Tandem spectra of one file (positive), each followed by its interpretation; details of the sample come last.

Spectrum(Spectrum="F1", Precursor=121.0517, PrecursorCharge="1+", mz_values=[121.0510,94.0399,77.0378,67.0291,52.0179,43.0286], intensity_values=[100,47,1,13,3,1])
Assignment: [M+H]+ of C5H4N4, probably Purine, c1ncc2nc[nH]c2n1. Estimated probability 0.86. It comes off at 3.2 min.
Peaks: 52.0179 = C3H2N+ (C2H3N3 lost); 67.0291 = C3H3N2+ (C2H2N2 lost); 94.0399 = C4H4N3+ (HCN lost); 121.0510 = C5H5N4+ (precursor)
Candidates for C5H4N4 [M+H]+, with the chance of each: 86% Purine, c1ncc2nc[nH]c2n1; 14% none of these

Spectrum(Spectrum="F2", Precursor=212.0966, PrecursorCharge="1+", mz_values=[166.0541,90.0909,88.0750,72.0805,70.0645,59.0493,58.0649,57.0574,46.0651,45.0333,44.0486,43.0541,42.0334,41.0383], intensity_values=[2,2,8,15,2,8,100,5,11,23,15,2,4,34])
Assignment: [M]+ of C7H18NO4S, probably C[N+](C)(CCO)CCCS(=O)(=O)[O-]. Likely class: Organic sulfonic acids and derivatives. Estimated probability 0.81. It comes off at 3.3 min.
Peaks: 41.0383 = C3H5+; 44.0486 = C2H6N+; 45.0333 = C2H5O+; 46.0651 = C2H8N+; 58.0649 = C3H8N+ dimethyliminium; 59.0493 = C3H7O+; 72.0805 = C4H10N+; 88.0750 = C4H10NO+
Candidates for C7H17NO4S [M]+, with the chance of each: 81% C[N+](C)(CCO)CCCS(=O)(=O)[O-]; 19% none of these

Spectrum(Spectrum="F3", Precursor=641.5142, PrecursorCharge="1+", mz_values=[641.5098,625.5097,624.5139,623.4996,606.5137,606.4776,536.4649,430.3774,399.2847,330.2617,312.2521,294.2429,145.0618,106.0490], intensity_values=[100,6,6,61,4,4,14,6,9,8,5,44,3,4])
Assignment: Tentatively CC(C)CCCCCCCCCCCC(=O)OC(CCCCCCCCCCC(C)C)CC(=O)NCC(=O)NC(CO)C(=O)O or a related isomer (C36H68N2O7, [M+H]+). Likely class: Carboxylic acids and derivatives. Estimated probability 0.51. It comes off at 3.3 min.
Peaks: 106.0490 = C3H8NO3+; 294.2429 = C18H32NO2+; 312.2521 = C18H34NO3+; 399.2847 = C21H39N2O5+; 536.4649 = C33H62NO4+; 623.4996 = C36H67N2O6+ (H2O lost); 641.5098 = C36H69N2O7+ (precursor)
Candidates for C36H68N2O7 [M+H]+, with the chance of each: 21% CC(C)CCCCCCCCCCCC(=O)OC(CCCCCCCCCCC(C)C)CC(=O)NCC(=O)NC(CO)C(=O)O; 5% NAGlySer 15:0/16:0, CCCCCCCCCCCCCCC(=O)OC(CCCCCCCC)CCCCCCC(=O)NCC(=O)NC(CO)C(=O)O; 4% Topostin D (D640), CCCCCCCCCCCCCC(CC(=O)NCC(=O)NC(CO)C(=O)O)OC(=O)CCCCCCCCCCCC(C)C; 70% none of these

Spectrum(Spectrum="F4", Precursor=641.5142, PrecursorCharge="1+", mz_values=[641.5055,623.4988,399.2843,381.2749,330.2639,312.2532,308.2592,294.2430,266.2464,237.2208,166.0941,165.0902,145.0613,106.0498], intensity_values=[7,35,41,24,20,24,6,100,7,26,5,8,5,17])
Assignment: Likely formula C36H68N2O7 ([M+H]+, ion C36H69N2O7+). Likely class: Carboxylic acids and derivatives. Estimated probability 0.95. It comes off at 3.3 min.
Peaks: 106.0498 = C3H8NO3+; 145.0613 = C5H9N2O3+; 165.0902 = C10H13O2+; 237.2208 = C16H29O+; 294.2430 = C18H32NO2+; 308.2592 = C19H34NO2+; 312.2532 = C18H34NO3+; 330.2639 = C18H36NO4+; 381.2749 = C21H37N2O4+; 399.2843 = C21H39N2O5+; 623.4988 = C36H67N2O6+ (H2O lost); 641.5055 = C36H69N2O7+ (precursor)
Candidates for C36H68N2O7 [M+H]+, with the chance of each: 14% Topostin D (D640), CCCCCCCCCCCCCC(CC(=O)NCC(=O)NC(CO)C(=O)O)OC(=O)CCCCCCCCCCCC(C)C; 14% CC(C)CCCCCCCCCCCC(=O)OC(CCCCCCCCCCC(C)C)CC(=O)NCC(=O)NC(CO)C(=O)O; 4% NAGlySer 15:0/16:0, CCCCCCCCCCCCCCC(=O)OC(CCCCCCCC)CCCCCCC(=O)NCC(=O)NC(CO)C(=O)O; 68% none of these

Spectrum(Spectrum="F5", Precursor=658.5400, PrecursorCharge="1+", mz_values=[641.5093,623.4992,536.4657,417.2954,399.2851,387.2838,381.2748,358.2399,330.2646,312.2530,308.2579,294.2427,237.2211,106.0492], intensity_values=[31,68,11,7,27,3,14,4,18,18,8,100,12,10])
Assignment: Likely formula C36H68N2O7 ([M+NH4]+, ion C36H72N3O7+). Likely class: Carboxylic acids and derivatives. Estimated probability 1.00. It comes off at 3.3 min.
Peaks: 106.0492 = C3H8NO3+; 237.2211 = C16H29O+; 294.2427 = C18H32NO2+; 308.2579 = C19H34NO2+; 312.2530 = C18H34NO3+; 330.2646 = C18H36NO4+; 399.2851 = C21H39N2O5+; 417.2954 = C21H41N2O6+; 536.4657 = C33H62NO4+; 623.4992 = C36H67N2O6+ (H2O + NH3 lost); 641.5093 = C36H69N2O7+ (NH3 lost)
Candidates for C36H68N2O7 [M+NH4]+, with the chance of each: 16% CC(C)CCCCCCCCCCCC(=O)OC(CCCCCCCCCCC(C)C)CC(=O)NCC(=O)NC(CO)C(=O)O; 12% NAGlySer 15:0/16:0, CCCCCCCCCCCCCCC(=O)OC(CCCCCCCC)CCCCCCC(=O)NCC(=O)NC(CO)C(=O)O; 8% Topostin D (D640), CCCCCCCCCCCCCC(CC(=O)NCC(=O)NC(CO)C(=O)O)OC(=O)CCCCCCCCCCCC(C)C; 64% none of these

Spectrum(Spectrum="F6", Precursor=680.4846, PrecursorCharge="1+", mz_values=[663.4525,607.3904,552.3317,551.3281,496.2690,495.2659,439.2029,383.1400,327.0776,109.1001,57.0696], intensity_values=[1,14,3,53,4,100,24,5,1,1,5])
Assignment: [M+NH4]+ of C42H63O4P, probably Tris(2,4-di-tert-butylphenyl)phosphate, CC(C)(C)c1ccc(OP(=O)(Oc2ccc(C(C)(C)C)cc2C(C)(C)C)Oc2ccc(C(C)(C)C)cc2C(C)(C)C)c(C(C)(C)C)c1. Likely class: Organic phosphoric acids and derivatives. Estimated probability 0.84. It comes off at 3.4 min.
Peaks: 57.0696 = C4H9+ from *C(C)(C)C; 383.1400 = C22H24O4P+; 439.2029 = C26H32O4P+; 495.2659 = C30H40O4P+; 551.3281 = C34H48O4P+; 607.3904 = C38H56O4P+ (C4H11N lost)
Candidates for C42H63O4P [M+NH4]+, with the chance of each: 84% Tris(2,4-di-tert-butylphenyl)phosphate, CC(C)(C)c1ccc(OP(=O)(Oc2ccc(C(C)(C)C)cc2C(C)(C)C)Oc2ccc(C(C)(C)C)cc2C(C)(C)C)c(C(C)(C)C)c1; 16% none of these

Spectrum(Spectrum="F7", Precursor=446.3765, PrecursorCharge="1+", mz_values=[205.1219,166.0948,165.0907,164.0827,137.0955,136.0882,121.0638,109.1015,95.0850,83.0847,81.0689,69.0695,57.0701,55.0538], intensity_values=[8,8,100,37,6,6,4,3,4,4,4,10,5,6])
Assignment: By mass alone: 137.0955 C9H13O+, 69.0695 C5H9+, 57.0701 C4H9+, 55.0538 C4H7+. No confident formula. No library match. It comes off at 3.5 min.

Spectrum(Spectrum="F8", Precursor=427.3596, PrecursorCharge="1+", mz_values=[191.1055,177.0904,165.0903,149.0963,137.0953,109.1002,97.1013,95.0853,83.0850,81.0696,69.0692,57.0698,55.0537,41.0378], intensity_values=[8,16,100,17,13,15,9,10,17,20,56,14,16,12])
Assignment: Likely formula C29H46O2 ([M+H]+, ion C29H47O2+). Likely class: Prenol lipids. Estimated probability 0.83. It comes off at 3.5 min.
Peaks: 41.0378 = C3H5+; 55.0537 = C4H7+; 57.0698 = C4H9+; 69.0692 = C5H9+; 81.0696 = C6H9+; 83.0850 = C6H11+; 95.0853 = C7H11+; 97.1013 = C7H13+; 109.1002 = C8H13+; 137.0953 = C9H13O+; 149.0963 = C10H13O+; 165.0903 = C10H13O2+; 177.0904 = C11H13O2+; 191.1055 = C12H15O2+
Candidates for C29H46O2 [M+H]+, with the chance of each: 49% CC(C)=CCCC(C)=CCCC(C)CCCC1(C)CCc2c(C)c(O)c(C)c(C)c2O1; 51% none of these

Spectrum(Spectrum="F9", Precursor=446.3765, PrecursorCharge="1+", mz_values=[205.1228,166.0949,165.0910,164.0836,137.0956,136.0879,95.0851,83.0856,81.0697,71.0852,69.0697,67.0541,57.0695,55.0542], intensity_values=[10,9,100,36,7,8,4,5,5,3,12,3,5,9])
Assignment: By mass alone: 165.0910 C10H13O2+, 137.0956 C9H13O+, 81.0697 C6H9+, 69.0697 C5H9+, 55.0542 C4H7+. No confident formula. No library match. It comes off at 3.5 min.

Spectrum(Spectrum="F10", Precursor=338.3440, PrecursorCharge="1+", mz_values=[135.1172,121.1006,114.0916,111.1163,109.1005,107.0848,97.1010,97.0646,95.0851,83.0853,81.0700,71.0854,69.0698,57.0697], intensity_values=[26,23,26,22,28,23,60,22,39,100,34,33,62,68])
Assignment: Likely formula C22H43NO ([M+H]+, ion C22H44NO+). Likely class: Fatty Acyls. Estimated probability 0.94. It comes off at 3.6 min.
Peaks: 57.0697 = C4H9+; 69.0698 = C5H9+; 71.0854 = C5H11+; 81.0700 = C6H9+; 83.0853 = C6H11+; 95.0851 = C7H11+; 97.0646 = C6H9O+; 97.1010 = C7H13+; 107.0848 = C8H11+; 109.1005 = C8H13+; 111.1163 = C8H15+; 114.0916 = C6H12NO+; 121.1006 = C9H13+; 135.1172 = C10H15+

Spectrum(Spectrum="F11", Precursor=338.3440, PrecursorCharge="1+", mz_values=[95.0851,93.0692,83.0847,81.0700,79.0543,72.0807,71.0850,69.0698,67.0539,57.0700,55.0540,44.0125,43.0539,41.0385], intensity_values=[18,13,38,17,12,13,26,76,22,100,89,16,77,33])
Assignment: A weak lead: FA 22:1 amide, C22H43NO, [M+H]+. Estimated probability 0.50. It comes off at 3.6 min.
Peaks: 41.0385 = C3H5+; 43.0539 = C3H7+; 44.0125 = CH2NO+; 55.0540 = C4H7+; 57.0700 = C4H9+; 67.0539 = C5H7+; 69.0698 = C5H9+; 71.0850 = C5H11+; 72.0807 = C4H10N+; 79.0543 = C6H7+; 81.0700 = C6H9+; 83.0847 = C6H11+; 93.0692 = C7H9+; 95.0851 = C7H11+

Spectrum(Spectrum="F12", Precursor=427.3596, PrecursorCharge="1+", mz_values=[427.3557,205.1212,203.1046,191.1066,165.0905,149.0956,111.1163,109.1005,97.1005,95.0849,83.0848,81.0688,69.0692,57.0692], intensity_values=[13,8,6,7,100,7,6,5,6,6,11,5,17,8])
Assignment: Likely formula C29H46O2 ([M+H]+, ion C29H47O2+). Likely class: Prenol lipids. Estimated probability 0.83. It comes off at 3.6 min.
Peaks: 57.0692 = C4H9+; 69.0692 = C5H9+; 83.0848 = C6H11+; 95.0849 = C7H11+; 97.1005 = C7H13+; 109.1005 = C8H13+; 111.1163 = C8H15+; 149.0956 = C10H13O+; 165.0905 = C10H13O2+; 191.1066 = C12H15O2+; 205.1212 = C13H17O2+; 427.3557 = C29H47O2+ (precursor)
Candidates for C29H46O2 [M+H]+, with the chance of each: 49% CC(C)=CCCC(C)=CCCC(C)CCCC1(C)CCc2c(C)c(O)c(C)c(C)c2O1; 51% none of these

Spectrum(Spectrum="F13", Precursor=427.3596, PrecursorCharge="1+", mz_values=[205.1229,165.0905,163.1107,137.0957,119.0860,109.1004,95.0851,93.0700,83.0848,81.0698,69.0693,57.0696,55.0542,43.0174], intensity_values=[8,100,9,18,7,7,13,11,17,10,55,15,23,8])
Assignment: Likely formula C29H46O2 ([M+H]+, ion C29H47O2+). Likely class: Prenol lipids. Estimated probability 0.83. It comes off at 3.6 min.
Peaks: 43.0174 = C2H3O+; 55.0542 = C4H7+; 57.0696 = C4H9+; 69.0693 = C5H9+; 81.0698 = C6H9+; 83.0848 = C6H11+; 93.0700 = C7H9+; 95.0851 = C7H11+; 109.1004 = C8H13+; 119.0860 = C9H11+; 137.0957 = C9H13O+; 163.1107 = C11H15O+; 165.0905 = C10H13O2+; 205.1229 = C13H17O2+
Candidates for C29H46O2 [M+H]+, with the chance of each: 49% CC(C)=CCCC(C)=CCCC(C)CCCC1(C)CCc2c(C)c(O)c(C)c(C)c2O1; 51% none of these

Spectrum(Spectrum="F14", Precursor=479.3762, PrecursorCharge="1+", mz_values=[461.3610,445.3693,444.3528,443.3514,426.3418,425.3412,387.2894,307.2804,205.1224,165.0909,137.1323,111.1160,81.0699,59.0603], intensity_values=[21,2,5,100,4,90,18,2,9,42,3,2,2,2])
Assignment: Tentatively Cc1c(C)c2c(c(C)c1O)CCC(C)(CCCC(C)CCCC(C)(O)CCC(O)C(C)(C)O)O2 or a related isomer (C29H50O5, [M+H]+). Likely class: Prenol lipids. Estimated probability 0.50. It comes off at 3.7 min.
Peaks: 165.0909 = C10H13O2+; 205.1224 = C13H17O2+; 425.3412 = C29H45O2+ (3 H2O lost); 443.3514 = C29H47O3+ (2 H2O lost); 461.3610 = C29H49O4+ (H2O lost)
Candidates for C29H50O5 [M+H]+, with the chance of each: 18% Cc1c(C)c2c(c(C)c1O)CCC(C)(CCCC(C)CCCC(C)(O)CCC(O)C(C)(C)O)O2; 10% Cc1c(C)c2c(c(C)c1O)CCC(C)(CCCC(CO)CCCC(CO)CCCC(C)CO)O2; 10% CCC(O)C(O)CCC(C)(O)CCCC(C)CCCC1(C)CCc2c(C)c(O)c(C)c(C)c2O1; 62% none of these

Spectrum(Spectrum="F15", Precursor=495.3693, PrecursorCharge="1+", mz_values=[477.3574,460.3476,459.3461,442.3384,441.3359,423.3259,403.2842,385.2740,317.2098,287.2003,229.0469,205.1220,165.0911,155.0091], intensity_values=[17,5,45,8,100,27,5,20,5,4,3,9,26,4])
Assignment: Likely formula C29H50O6 ([M+H]+, ion C29H51O6+). Likely class: Prenol lipids. This scan alone may not settle the call. Estimated probability 0.84. It comes off at 3.8 min.
Peaks: 165.0911 = C10H13O2+; 205.1220 = C13H17O2+; 423.3259 = C29H43O2+ (H8O4 lost); 441.3359 = C29H45O3+ (3 H2O lost); 459.3461 = C29H47O4+ (2 H2O lost); 477.3574 = C29H49O5+ (H2O lost)

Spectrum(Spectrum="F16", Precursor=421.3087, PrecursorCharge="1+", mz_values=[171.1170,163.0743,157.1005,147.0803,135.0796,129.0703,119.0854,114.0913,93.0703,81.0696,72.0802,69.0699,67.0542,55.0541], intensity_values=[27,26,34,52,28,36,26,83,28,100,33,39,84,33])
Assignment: Likely formula C24H40N2O4 ([M+H]+, ion C24H41N2O4+). This scan alone may not settle the call. Estimated probability 0.77. It comes off at 3.8 min.
Peaks: 55.0541 = C4H7+; 67.0542 = C5H7+; 69.0699 = C5H9+; 72.0802 = C4H10N+; 81.0696 = C6H9+; 93.0703 = C7H9+; 114.0913 = C6H12NO+; 119.0854 = C9H11+; 129.0703 = C10H9+; 135.0796 = C9H11O+; 147.0803 = C10H11O+; 157.1005 = C12H13+; 163.0743 = C10H11O2+; 171.1170 = C13H15+

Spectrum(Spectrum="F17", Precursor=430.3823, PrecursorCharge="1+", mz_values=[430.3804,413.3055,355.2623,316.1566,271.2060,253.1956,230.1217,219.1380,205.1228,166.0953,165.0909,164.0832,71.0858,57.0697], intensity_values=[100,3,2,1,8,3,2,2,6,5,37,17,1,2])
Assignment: By mass alone: 165.0909 C10H13O2+, 57.0697 C4H9+. No confident formula. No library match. It comes off at 3.9 min.

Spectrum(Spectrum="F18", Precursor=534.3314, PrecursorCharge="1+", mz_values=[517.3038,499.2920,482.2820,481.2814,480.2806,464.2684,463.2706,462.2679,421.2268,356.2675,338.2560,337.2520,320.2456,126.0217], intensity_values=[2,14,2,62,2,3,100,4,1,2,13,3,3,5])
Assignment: Tentative composition C26H48NO10+. This scan alone may not settle the call. It comes off at 4.3 min.

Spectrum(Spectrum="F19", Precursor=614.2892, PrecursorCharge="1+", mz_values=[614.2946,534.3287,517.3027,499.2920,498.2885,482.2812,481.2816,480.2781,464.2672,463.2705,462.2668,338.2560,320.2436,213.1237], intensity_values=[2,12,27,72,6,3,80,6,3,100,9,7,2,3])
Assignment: Likely formula C26H45NO10S2 ([M+NH4]+, ion C26H49N2O10S2+). What was isolated is the M+1 isotope of that ion. Estimated probability 0.73. It comes off at 4.5 min.

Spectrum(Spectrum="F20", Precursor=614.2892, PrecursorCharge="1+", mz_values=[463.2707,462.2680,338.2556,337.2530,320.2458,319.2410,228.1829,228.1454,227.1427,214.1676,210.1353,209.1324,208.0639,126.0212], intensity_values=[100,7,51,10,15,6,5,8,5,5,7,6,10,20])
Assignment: Tentatively 3-Sulfocholyltaurine, CC(CCC(=O)NCCS(=O)(=O)O)C1CCC2C3C(O)CC4CC(OS(=O)(=O)O)CCC4(C)C3CC(O)C12C or a related isomer (C26H45NO10S2, [M+NH4]+). Likely class: Steroids and steroid derivatives. What was isolated is the M+1 isotope of that ion. Estimated probability 0.52. It comes off at 4.5 min.

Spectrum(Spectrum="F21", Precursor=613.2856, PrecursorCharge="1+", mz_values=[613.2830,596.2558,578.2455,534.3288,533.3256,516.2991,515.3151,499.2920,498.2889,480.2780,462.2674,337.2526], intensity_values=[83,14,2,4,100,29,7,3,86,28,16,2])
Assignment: Tentatively 3-Sulfocholyltaurine, CC(CCC(=O)NCCS(=O)(=O)O)C1CCC2C3C(O)CC4CC(OS(=O)(=O)O)CCC4(C)C3CC(O)C12C or a related isomer (C26H45NO10S2, [M+NH4]+). Likely class: Steroids and steroid derivatives. Estimated probability 0.52. It comes off at 4.5 min.
Peaks: 515.3151 = C26H47N2O6S+ (H2O4S lost); 516.2991 = C26H46NO7S+ (H3NO3S lost); 533.3256 = C26H49N2O7S+ (SO3 lost); 596.2558 = C26H46NO10S2+ (NH3 lost); 613.2830 = C26H49N2O10S2+ (precursor)
Candidates for C26H45NO10S2 [M+NH4]+, with the chance of each: 12% 3-Sulfocholyltaurine, CC(CCC(=O)NCCS(=O)(=O)O)C1CCC2C3C(O)CC4CC(OS(=O)(=O)O)CCC4(C)C3CC(O)C12C; 10% CC(CCC(=O)NCCS(=O)(=O)O)C1CCC2C3C(OS(=O)(=O)O)CC4CC(O)CCC4(C)C3CC(O)C12C; 4% CC(CCC(=O)NCCS(=O)(=O)O)C1CCC2C3C(OS(=O)(=O)O)C(O)C4CC(O)CCC4(C)C3CCC12C; 74% none of these

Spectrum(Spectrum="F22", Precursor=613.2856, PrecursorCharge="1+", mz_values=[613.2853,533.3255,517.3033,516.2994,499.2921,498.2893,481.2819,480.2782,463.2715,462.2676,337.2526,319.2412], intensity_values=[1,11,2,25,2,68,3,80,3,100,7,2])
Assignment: Ion formula C26H49N2O10S2+; adduct and structure open. It comes off at 4.5 min.

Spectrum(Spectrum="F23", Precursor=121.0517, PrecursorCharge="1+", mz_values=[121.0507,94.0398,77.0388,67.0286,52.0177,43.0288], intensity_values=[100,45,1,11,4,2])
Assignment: [M+H]+ of C5H4N4, probably Purine, c1ncc2nc[nH]c2n1. Estimated probability 0.86. It comes off at 4.7 min.
Peaks: 52.0177 = C3H2N+ (C2H3N3 lost); 67.0286 = C3H3N2+ (C2H2N2 lost); 94.0398 = C4H4N3+ (HCN lost); 121.0507 = C5H5N4+ (precursor)
Candidates for C5H4N4 [M+H]+, with the chance of each: 86% Purine, c1ncc2nc[nH]c2n1; 14% none of these

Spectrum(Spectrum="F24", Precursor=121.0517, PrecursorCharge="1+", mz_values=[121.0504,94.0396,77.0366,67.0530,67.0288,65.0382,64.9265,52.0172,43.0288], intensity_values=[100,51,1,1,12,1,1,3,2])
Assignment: [M+H]+ of C5H4N4, probably Purine, c1ncc2nc[nH]c2n1. Estimated probability 0.86. It comes off at 4.7 min.
Peaks: 52.0172 = C3H2N+ (C2H3N3 lost); 67.0288 = C3H3N2+ (C2H2N2 lost); 94.0396 = C4H4N3+ (HCN lost); 121.0504 = C5H5N4+ (precursor)
Candidates for C5H4N4 [M+H]+, with the chance of each: 86% Purine, c1ncc2nc[nH]c2n1; 14% none of these

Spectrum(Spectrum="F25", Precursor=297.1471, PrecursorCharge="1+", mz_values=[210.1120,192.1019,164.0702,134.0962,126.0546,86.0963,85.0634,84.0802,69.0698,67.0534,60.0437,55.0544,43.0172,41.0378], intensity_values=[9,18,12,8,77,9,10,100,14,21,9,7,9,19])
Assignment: Tentative composition C14H21N2O5+. Estimated probability 0.69. It comes off at 4.7 min.
Peaks: 41.0378 = C3H5+; 43.0172 = C2H3O+; 55.0544 = C4H7+; 60.0437 = C2H6NO+; 67.0534 = C5H7+; 69.0698 = C5H9+; 84.0802 = C5H10N+; 86.0963 = C5H12N+; 126.0546 = C6H8NO2+; 134.0962 = C9H12N+; 164.0702 = C9H10NO2+; 192.1019 = C11H14NO2+; 210.1120 = C11H16NO3+ (C3H5NO2 lost)
Candidates for C14H20N2O5 [M+H]+, with the chance of each: 9% CC(=O)NC(CCCCn1cc(O)c(=O)cc1C)C(=O)O (in silico); 7% CC(=O)NC(CCCCn1ccc(=O)c(O)c1C)C(=O)O (in silico); 84% none of these

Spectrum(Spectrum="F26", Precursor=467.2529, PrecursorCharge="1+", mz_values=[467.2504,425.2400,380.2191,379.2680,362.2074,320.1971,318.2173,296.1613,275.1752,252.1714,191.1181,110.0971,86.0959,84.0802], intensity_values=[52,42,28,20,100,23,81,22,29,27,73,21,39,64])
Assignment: Tentative composition C22H35N4O7+. Estimated probability 0.66. It comes off at 4.8 min.
Peaks: 84.0802 = C5H10N+; 86.0959 = C5H12N+; 110.0971 = C7H12N+; 191.1181 = C11H15N2O+; 252.1714 = C15H24O3+•; 275.1752 = C16H23N2O2+; 296.1613 = C16H24O5+•; 318.2173 = C18H28N3O2+; 320.1971 = C17H26N3O3+; 362.2074 = C19H28N3O4+; 425.2400 = C20H33N4O6+ (C2H2O lost); 467.2504 = C22H35N4O7+ (precursor)
Candidates for C22H34N4O7 [M+H]+, with the chance of each: 11% CC(=O)NC(CCCCN=c1ccn(CCCCC(NC(C)=O)C(=O)O)c(C)c1O)C(=O)O; 89% none of these

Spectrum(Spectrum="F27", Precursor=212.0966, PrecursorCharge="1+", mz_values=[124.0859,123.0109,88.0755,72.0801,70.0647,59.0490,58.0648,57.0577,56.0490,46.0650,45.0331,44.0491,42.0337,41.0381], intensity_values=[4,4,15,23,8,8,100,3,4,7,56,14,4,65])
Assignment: [M]+ of C7H18NO4S, probably C[N+](C)(CCO)CCCS(=O)(=O)[O-]. Likely class: Organic sulfonic acids and derivatives. Estimated probability 0.81. It comes off at 5.1 min.
Peaks: 41.0381 = C3H5+; 44.0491 = C2H6N+; 45.0331 = C2H5O+; 46.0650 = C2H8N+; 56.0490 = C3H6N+; 58.0648 = C3H8N+ dimethyliminium; 59.0490 = C3H7O+; 70.0647 = C4H8N+; 72.0801 = C4H10N+; 88.0755 = C4H10NO+; 123.0109 = C3H7O3S+ (C4H11NO lost)
Candidates for C7H17NO4S [M]+, with the chance of each: 81% C[N+](C)(CCO)CCCS(=O)(=O)[O-]; 19% none of these

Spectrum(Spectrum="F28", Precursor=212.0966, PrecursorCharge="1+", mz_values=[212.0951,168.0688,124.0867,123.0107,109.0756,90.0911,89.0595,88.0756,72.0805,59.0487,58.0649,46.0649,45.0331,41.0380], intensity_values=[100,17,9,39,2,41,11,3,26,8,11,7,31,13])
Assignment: Ion formula C7H18NO4S+; adduct and structure open. Likely class: Organic sulfonic acids and derivatives. Estimated probability 1.00. It comes off at 5.2 min.
Peaks: 41.0380 = C3H5+; 45.0331 = C2H5O+; 46.0649 = C2H8N+; 58.0649 = C3H8N+; 59.0487 = C3H7O+; 72.0805 = C4H10N+; 88.0756 = C4H10NO+; 89.0595 = C4H9O2+; 90.0911 = C4H12NO+; 123.0107 = C3H7O3S+ (C4H11NO lost); 168.0688 = C5H14NO3S+ (C2H4O lost); 212.0951 = C7H18NO4S+ (precursor)
Candidates for C7H17NO4S [M+H]+, with the chance of each: 30% C[N+](C)(CCO)CCCS(=O)(=O)[O-]; 70% none of these

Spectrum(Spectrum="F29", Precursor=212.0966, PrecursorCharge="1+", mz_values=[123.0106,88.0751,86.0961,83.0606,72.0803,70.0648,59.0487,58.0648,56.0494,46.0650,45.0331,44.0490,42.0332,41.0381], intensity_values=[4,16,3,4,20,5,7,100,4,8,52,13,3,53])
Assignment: [M]+ of C7H18NO4S, probably C[N+](C)(CCO)CCCS(=O)(=O)[O-]. Likely class: Organic sulfonic acids and derivatives. Estimated probability 0.81. It comes off at 5.2 min.
Peaks: 41.0381 = C3H5+; 44.0490 = C2H6N+; 45.0331 = C2H5O+; 46.0650 = C2H8N+; 58.0648 = C3H8N+ dimethyliminium; 59.0487 = C3H7O+; 70.0648 = C4H8N+; 72.0803 = C4H10N+; 88.0751 = C4H10NO+; 123.0106 = C3H7O3S+ (C4H11NO lost)
Candidates for C7H17NO4S [M]+, with the chance of each: 81% C[N+](C)(CCO)CCCS(=O)(=O)[O-]; 19% none of these

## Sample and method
Species: Mus musculus
Acquired on: Agilent 6545 series quadrupole
Preparation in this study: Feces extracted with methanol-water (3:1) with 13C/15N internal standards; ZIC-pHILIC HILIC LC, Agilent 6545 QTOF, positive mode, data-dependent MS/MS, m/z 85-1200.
Strain: C57BL/6
Mouse group: C
Material: feces
Time: day 14
Data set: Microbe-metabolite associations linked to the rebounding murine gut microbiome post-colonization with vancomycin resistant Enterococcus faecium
